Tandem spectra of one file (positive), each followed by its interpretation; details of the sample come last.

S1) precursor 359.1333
strong (>30%): 137.0961 [C9H13O+] 183.1013 [C10H15O3+]
medium (5-30%): 70.0653 85.0285 [C4H5O2+] 86.0965 95.0491 [C6H7O+] 95.0853 [C7H11+] 109.0647 [C7H9O+] 109.1011 [C8H13+] 119.0854 [C9H11+] 165.0909 [C10H13O2+] 255.0903
weak (<5%): 67.0545 81.0700 93.0697 114.0662 116.0706 120.0807 121.0647 [C8H9O+] 123.1167 144.1019 149.0594 184.1053 201.1230 213.1236 217.1333 299.0786
Assignment: Likely formula C16H22O9 ([M+H]+, ion C16H23O9+). Class: Organooxygen compounds. It comes off at 153 s.

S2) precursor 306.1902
strong (>30%): 123.0527 137.0598 [C8H9O2+] 139.0388 [C7H7O3+] 225.1125 [C12H17O4+] 243.1223 [C12H19O5+] 288.0831
medium (5-30%): 61.0401 62.0605 [C2H8NO+] 85.0284 [C4H5O2+] 88.0394 [C3H6NO2+] 95.0855 [C7H11+] 107.0857 [C8H11+] 119.0855 [C9H11+] 121.1013 [C9H13+] 125.0597 130.0499 [C5H8NO3+] 147.0440 [C9H7O2+] 151.0478 152.0322 161.0962 [C11H13O+] 169.0586 177.0520 189.0913 [C12H13O2+] 191.1068 [C12H15O2+] 207.1010 [C12H15O3+] 209.1174 [C12H17O3+] 260.0895 289.0874
Assignment: Tentative composition C14H28NO6+. This ion alone may not settle the call. It comes off at 155 s.

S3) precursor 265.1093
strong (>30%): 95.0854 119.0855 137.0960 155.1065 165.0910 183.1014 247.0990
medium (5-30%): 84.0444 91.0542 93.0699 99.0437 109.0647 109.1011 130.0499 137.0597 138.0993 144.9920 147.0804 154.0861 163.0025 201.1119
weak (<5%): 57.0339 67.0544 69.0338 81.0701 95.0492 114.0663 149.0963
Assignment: Neutral losses: H2O to 247.0990. Small ions: 155.1065 C9H15O2+, 137.0960 C9H13O+, 119.0855 C9H11+, 109.1011 C8H13+, 109.0647 C7H9O+, 99.0437 C5H7O2+, 95.0854 C7H11+, 93.0699 C7H9+, 91.0542 C7H7+, 84.0444 C4H6NO+. Formula candidates: C14H18ClN2O+ 0.10. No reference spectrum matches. It comes off at 155 s.

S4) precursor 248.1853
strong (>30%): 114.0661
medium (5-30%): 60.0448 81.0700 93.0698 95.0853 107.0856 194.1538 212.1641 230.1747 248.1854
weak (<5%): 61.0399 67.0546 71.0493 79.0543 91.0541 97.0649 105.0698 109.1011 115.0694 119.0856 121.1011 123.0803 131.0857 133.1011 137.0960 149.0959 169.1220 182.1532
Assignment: Likely formula C12H25NO4 ([M+H]+, ion C12H26NO4+). It comes off at 155 s.

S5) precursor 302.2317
strong (>30%): 85.0284 [C4H5O2+] 95.0855 [C7H11+] 99.0804 [C6H11O+] 113.0959 [C7H13O+] 302.2318 [C16H32NO4+ (precursor)]
medium (5-30%): 57.0703 [C4H9+] 60.0812 [C3H10N+] 61.0399 69.0702 [C5H9+] 81.0700 [C6H9+] 84.0443 [C4H6NO+] 86.0964 [C5H12N+] 93.0697 [C7H9+] 102.0548 [C4H8NO2+] 103.0388 [C4H7O3+] 109.0650 [C7H9O+] 111.0802 [C7H11O+] 129.0655 130.0498 [C5H8NO3+] 135.0803 [C9H11O+] 141.0911 [C8H13O2+] 144.0656 [C6H10NO3+] 144.1015 [C7H14NO2+] 147.0761 243.1222 257.1492 284.1389
weak (<5%): 127.0390 [C6H7O3+]
Assignment: A weak lead: CAR 9:0, C16H31NO4, [M+H]+. It comes off at 155 s.

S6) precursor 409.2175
strong (>30%): 61.0400 81.0700 [C6H9+] 137.1324 [C10H17+]
medium (5-30%): 95.0854 [C7H11+] 109.1012 [C8H13+] 141.0182 [C6H5O4+]
weak (<5%): 100.0756 114.0660 138.1356 155.1068 173.1170
Assignment: Tentative composition C17H33N2O9+. This ion alone may not settle the call. It comes off at 156 s.

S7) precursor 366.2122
strong (>30%): 81.0700 [C6H9+] 137.1324 [C10H17+]
medium (5-30%): 95.0855 [C7H11+] 100.0756 109.1011 [C8H13+] 141.0182 [C6H5O4+] 155.1068 [C9H15O2+] 169.1335 173.1173 [C9H17O3+]
weak (<5%): 114.0660 120.0806 130.0499 137.0961 138.1359 190.0858
Assignment: Likely formula C16H28O8 ([M+NH4]+, ion C16H32NO8+). It comes off at 156 s.

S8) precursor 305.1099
strong (>30%): 85.0284 [C4H5O2+] 305.1100 [C13H18N2NaO5+ (precursor)]
medium (5-30%): 60.0812 [C3H10N+] 61.0400 86.0316 101.0960 [C6H13O+] 123.0527 [C4H8N2NaO+] 139.0390 [C7H7O3+] 145.0494 [C6H9O4+] 152.0317 [C5H7NNaO3+] 173.0962 [C12H13O+] 191.1066 [C12H15O2+] 209.1170 [C12H17O3+] 227.1281 233.1175 260.0893 [C12H15NNaO4+] 288.0835 [C13H15NNaO5+]
weak (<5%): 107.0488 [C7H7O+] 111.0442 125.0960 [C8H13O+] 130.0648 137.0595 [C8H9O2+] 144.1015 145.1009 [C11H13+] 151.0479 [C5H8N2NaO2+] 169.0585 205.1216 215.1061
Assignment: Likely formula C13H18N2O5 ([M+Na]+, ion C13H18N2NaO5+). Class: Carboxylic acids and derivatives. It comes off at 156 s.

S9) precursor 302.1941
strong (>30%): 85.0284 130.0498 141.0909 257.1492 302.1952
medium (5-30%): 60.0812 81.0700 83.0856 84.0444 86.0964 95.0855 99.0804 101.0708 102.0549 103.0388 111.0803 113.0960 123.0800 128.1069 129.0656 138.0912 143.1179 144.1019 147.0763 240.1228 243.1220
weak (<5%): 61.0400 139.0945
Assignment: Neutral losses: C3H9N to 243.1220. Small ions: 143.1179 C7H15N2O+, 141.0909 C8H13O2+, 138.0912 C8H12NO+, 128.1069 C7H14NO+, 111.0803 C7H11O+, 103.0388 C4H7O3+, 102.0549 C4H8NO2+, 101.0708 C4H9N2O+, 99.0804 C6H11O+, 95.0855 C7H11+, 86.0964 C5H12N+, 85.0284 C4H5O2+, 84.0444 C4H6NO+, 83.0856 C6H11+, 81.0700 C6H9+, 60.0812 C3H10N+. Often a marker: 86.0964 (leucine or isoleucine immonium), 85.0284 (the acylcarnitine marker), 84.0444 (glutamate or glutamine fragment); isomers are possible. Formula: undetermined. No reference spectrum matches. It comes off at 157 s.

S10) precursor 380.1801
strong (>30%): 72.0810 [C4H10N+] 151.0752 [C9H11O2+] 169.1221 [C10H17O2+] 187.1080 [C8H15N2O3+]
medium (5-30%): 81.0698 [C6H9+] 93.0698 [C7H9+] 95.0854 [C7H11+] 111.0804 [C7H11O+] 120.0807 [C8H10N+] 123.0804 [C8H11O+] 123.1166 [C9H15+] 133.1009 [C10H13+] 141.0181 [C6H5O4+] 141.0911 [C8H13O2+] 141.1023 [C7H13N2O+] 151.1115 [C10H15O+] 166.0862 [C9H12NO2+] 169.0855 [C9H13O3+] 170.0802 [C8H12NO3+] 187.1315 215.1026 [C9H15N2O4+]
weak (<5%): 107.0855 109.1011 114.0661 121.1008 128.0703 188.1115 205.0840
Assignment: [M+H]+ of C18H25N3O6; a weak lead is Asp-Val-Phe, CC(C)C(NC(=O)C(N)CC(=O)O)C(=O)NC(Cc1ccccc1)C(=O)O or something close to it. A better scan would help confirm this. It comes off at 157 s.
Candidates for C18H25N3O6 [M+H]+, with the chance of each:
24% Asp-Val-Phe, CC(C)C(NC(=O)C(N)CC(=O)O)C(=O)NC(Cc1ccccc1)C(=O)O
76% none of these

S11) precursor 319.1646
strong (>30%): 85.0284 [C4H5O2+ acylcarnitine marker] 130.0650 [C9H8N+ indolylmethyl (quinolinium)] 319.1646 [C17H23N2O4+ (precursor)]
medium (5-30%): 60.0812 [C3H10N+ protonated trimethylamine] 139.1116 [C9H15O+] 144.1018 [C7H14NO2+] 176.0705 [C10H10NO2+] 241.1432 [C13H21O4+] 260.0912 [C14H14NO4+]
weak (<5%): 69.0701 77.0057 86.0317 94.0321 97.1010 131.0684
Assignment: [M+H]+ of C17H22N2O4, probably C[N+](C)(C)CC(CC(=O)[O-])OC(=O)Cc1c[nH]c2ccccc12. It comes off at 157 s.
Candidates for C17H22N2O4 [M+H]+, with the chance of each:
72% C[N+](C)(C)CC(CC(=O)[O-])OC(=O)Cc1c[nH]c2ccccc12
28% none of these

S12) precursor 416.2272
strong (>30%): 99.0440 [C5H7O2+] 123.1167 [C9H15+] 202.1072 [C9H16NO4+] 239.1072 416.2267 [C20H34NO8+ (precursor)]
medium (5-30%): 73.0285 [C3H5O2+] 81.0700 [C6H9+] 84.0808 [C5H10N+] 89.0596 [C4H9O2+] 102.0912 [C5H12NO+] 115.0389 [C5H7O3+] 117.0545 [C5H9O3+] 145.0495 [C6H9O4+] 159.0652 [C7H11O4+] 216.1231 [C10H18NO4+] 240.1102
weak (<5%): 55.0182 58.0656 95.0855 133.0859 [C6H13O3+] 161.0810 162.0760 [C6H12NO4+] 203.1099 228.1228 241.1044 269.1151
Assignment: Tentative composition C20H34NO8+. It comes off at 157 s.

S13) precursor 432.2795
strong (>30%): 89.0597 [C4H9O2+] 133.0858 [C6H13O3+] 257.1175
medium (5-30%): 61.0400 70.0654 84.0807 85.0285 [C4H5O2+] 87.0440 [C4H7O2+] 105.0698 [C8H9+] 110.0716 129.1022 133.0646 [C9H9O+] 177.1122 [C8H17O4+] 179.0703 [C10H11O3+] 220.1331 [C13H18NO2+] 238.1436 415.2526 [C18H39O10+]
weak (<5%): 93.0697 107.0853 114.0662 121.1011 [C9H13+] 142.0862 149.0233 149.0961 [C10H13O+] 151.0752 197.0804 [C10H13O4+] 231.1239 395.1690
Assignment: [M+NH4]+ of C18H38O10; best candidate, uncertain: Nonaethylene glycol, OCCOCCOCCOCCOCCOCCOCCOCCOCCO. This ion alone may not settle the call. It comes off at 158 s.

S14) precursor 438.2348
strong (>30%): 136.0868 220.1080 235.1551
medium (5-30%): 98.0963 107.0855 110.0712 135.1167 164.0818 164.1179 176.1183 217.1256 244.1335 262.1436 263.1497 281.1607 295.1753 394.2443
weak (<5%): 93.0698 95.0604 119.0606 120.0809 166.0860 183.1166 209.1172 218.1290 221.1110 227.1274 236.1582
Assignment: Neutral losses: CO2 to 394.2443, C8H13NO5 to 235.1551. Small ions: 164.1179 C9H14N3+, 136.0868 C7H10N3+, 135.1167 C10H15+, 110.0712 C5H8N3+, 107.0855 C8H11+, 98.0963 C6H12N+. Often a marker: 110.0712 (histidine immonium); isomers are possible. Formula: undetermined. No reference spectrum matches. It comes off at 158 s.

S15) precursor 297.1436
strong (>30%): 150.0913 [C9H12NO+] 255.1335 [C12H19N2O4+]
medium (5-30%): 84.0808 [C5H10N+] 130.0862 [C6H12NO2+] 167.1178 [C9H15N2O+] 178.0861 [C10H12NO2+] 191.0367 192.1017 [C11H14NO2+] 195.1128 [C10H15N2O2+] 209.0475 209.1284 [C11H17N2O2+] 213.1232 [C10H17N2O3+] 237.1232 [C12H17N2O3+] 297.1442 [C14H21N2O5+ (precursor)]
weak (<5%): 98.0964 151.0947 177.1026 192.0209 219.1129 237.0425 255.0553 256.1364
Assignment: Tentative composition C14H21N2O5+. It comes off at 159 s.

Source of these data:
Source: Homo sapiens
MS platform: Q Exactive
Preparation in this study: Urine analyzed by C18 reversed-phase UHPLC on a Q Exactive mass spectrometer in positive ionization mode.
This injection: method: C18 RP-UHPLC positive mode, Q Exactive; clinical group: healthy; material: urine
Project: SEED Grants - - Urine
MassIVE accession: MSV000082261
